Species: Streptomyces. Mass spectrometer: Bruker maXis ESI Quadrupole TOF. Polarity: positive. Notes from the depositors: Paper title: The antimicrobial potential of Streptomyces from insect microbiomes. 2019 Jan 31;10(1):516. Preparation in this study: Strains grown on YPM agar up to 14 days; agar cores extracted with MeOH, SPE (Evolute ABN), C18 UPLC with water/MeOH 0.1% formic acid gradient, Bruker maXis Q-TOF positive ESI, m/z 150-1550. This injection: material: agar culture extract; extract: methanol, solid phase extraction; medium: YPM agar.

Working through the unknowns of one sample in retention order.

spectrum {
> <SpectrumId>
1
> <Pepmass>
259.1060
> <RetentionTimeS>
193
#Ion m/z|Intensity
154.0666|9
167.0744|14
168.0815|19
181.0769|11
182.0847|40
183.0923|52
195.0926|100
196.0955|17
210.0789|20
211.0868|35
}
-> Reads as calcium adduct ion (CaC10H21NO4+). (p = 0.84)

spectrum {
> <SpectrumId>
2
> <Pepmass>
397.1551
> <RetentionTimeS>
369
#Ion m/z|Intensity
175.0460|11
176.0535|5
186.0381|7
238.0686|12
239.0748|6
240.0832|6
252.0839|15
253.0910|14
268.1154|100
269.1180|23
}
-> Mass differences fit C5H7NO3 to 268.1154. Formula candidates: C22H25N2O3S+, score 0.13.

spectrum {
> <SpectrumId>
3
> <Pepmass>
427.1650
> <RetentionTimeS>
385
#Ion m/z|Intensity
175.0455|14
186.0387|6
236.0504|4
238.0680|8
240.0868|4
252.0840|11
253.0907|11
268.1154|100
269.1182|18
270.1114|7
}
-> Formula candidates: C23H27N2O4S+, score 0.08.

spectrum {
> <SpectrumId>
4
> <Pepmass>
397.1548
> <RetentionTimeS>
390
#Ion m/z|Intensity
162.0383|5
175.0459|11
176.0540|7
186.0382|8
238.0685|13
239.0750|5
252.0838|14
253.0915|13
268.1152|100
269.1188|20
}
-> Mass differences fit C5H7NO3 to 268.1152. Formula candidates: C22H25N2O3S+, score 0.16.

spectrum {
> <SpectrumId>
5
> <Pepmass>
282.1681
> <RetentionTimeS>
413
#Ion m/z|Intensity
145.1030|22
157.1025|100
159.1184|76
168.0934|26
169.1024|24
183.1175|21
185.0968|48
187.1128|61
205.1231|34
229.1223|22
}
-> The ion is C15H24NO4+. (p = 1.00).
Assigned peaks: 145.1030 = C11H13+ | 157.1025 = C12H13+ | 159.1184 = C12H15+ | 169.1024 = C13H13+ | 183.1175 = C14H15+ | 185.0968 = C13H13O+ | 187.1128 = C13H15O+ | 205.1231 = C13H17O2+ | 229.1223 = C15H17O2+
Candidates for C15H23NO4 [M+H]+, with the chance of each: Cycloheximide, CC1CC(C)C(=O)C(C(O)CC2CC(=O)NC(=O)C2)C1: 0.30 | something else: 0.70

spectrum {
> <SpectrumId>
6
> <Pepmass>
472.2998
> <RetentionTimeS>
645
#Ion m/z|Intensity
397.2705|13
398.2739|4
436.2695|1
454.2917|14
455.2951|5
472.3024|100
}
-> [M+Na]+ of C26H43NO5; best candidate, uncertain: glycodeoxycholic acid, CC(CCC(=O)NCC(=O)O)C1CCC2C3CCC4CC(O)CCC4(C)C3CC(O)C12C. (p = 0.68).
Assigned peaks: 397.2705 = C24H38NaO3+ | 454.2917 = C26H41NNaO4+ | 472.3024 = precursor
Candidates for C26H43NO5 [M+Na]+, with the chance of each: glycodeoxycholic acid, CC(CCC(=O)NCC(=O)O)C1CCC2C3CCC4CC(O)CCC4(C)C3CC(O)C12C: 0.68 | Glycoursodeoxycholic acid, CC(CCC(=O)NCC(=O)O)C1CCC2C3C(O)CC4CC(O)CCC4(C)C3CCC12C: 0.04 | Glycohyodeoxycholic acid, CC(CCC(=O)NCC(=O)O)C1CCC2C3CC(O)C4CC(O)CCC4(C)C3CCC12C: 0.04 | something else: 0.24

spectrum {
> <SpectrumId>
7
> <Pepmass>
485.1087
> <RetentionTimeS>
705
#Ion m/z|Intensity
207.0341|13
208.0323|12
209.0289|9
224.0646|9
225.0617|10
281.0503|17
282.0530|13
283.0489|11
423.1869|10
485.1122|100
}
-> Likely siloxane background ion. (p = 0.95)

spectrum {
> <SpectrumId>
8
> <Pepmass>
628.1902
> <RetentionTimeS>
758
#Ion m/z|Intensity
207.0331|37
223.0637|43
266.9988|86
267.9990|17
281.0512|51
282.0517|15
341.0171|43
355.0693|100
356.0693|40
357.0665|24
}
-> Unassigned.

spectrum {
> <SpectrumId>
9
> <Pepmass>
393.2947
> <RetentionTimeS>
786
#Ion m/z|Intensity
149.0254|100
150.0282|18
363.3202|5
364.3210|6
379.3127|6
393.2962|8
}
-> Best ion formula, uncertain: C22H42NaO4+. A better scan would help confirm this. Much of the strong signal is not assigned to this ion.

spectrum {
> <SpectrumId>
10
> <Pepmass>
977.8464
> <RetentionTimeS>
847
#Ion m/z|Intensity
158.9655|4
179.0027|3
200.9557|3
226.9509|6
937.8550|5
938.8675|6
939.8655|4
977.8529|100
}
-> Likely siloxane background ion. A better scan would help confirm this. (p = 0.93)

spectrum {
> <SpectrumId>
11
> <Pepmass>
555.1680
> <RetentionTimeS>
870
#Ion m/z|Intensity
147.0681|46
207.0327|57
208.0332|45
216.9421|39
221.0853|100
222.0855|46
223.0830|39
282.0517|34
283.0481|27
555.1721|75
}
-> Likely siloxane background ion. (p = 0.95)

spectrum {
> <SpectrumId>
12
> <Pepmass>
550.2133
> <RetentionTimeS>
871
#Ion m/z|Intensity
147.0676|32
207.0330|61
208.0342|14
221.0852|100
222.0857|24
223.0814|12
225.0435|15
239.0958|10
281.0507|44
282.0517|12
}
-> Likely siloxane background ion. (p = 0.95)

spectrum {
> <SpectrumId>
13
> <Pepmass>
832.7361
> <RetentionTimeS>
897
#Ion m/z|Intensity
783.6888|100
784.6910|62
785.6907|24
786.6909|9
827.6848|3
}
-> Best ion formula, uncertain: C52H98NO6+. (p = 0.61).
Assigned peaks: 783.6888 = C51H91O5+ | 784.6910 = C50H90NO5+ | 786.6909 = C50H92NO5+

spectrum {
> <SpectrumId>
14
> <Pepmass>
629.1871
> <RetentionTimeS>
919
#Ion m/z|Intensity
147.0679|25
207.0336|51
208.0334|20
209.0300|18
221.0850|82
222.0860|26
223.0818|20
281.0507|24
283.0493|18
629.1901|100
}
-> Likely siloxane background ion. (p = 0.95)

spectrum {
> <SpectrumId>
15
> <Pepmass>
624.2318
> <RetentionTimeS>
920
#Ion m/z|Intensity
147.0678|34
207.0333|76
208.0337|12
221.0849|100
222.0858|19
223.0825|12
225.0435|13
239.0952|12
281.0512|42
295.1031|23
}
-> Likely siloxane background ion. (p = 0.95)

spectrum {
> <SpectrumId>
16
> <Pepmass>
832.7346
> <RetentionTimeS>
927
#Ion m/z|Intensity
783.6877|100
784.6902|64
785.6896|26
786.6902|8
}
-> Best ion formula, uncertain: C52H98NO6+. (p = 0.61).
Assigned peaks: 783.6877 = C51H91O5+ | 784.6902 = C50H90NO5+
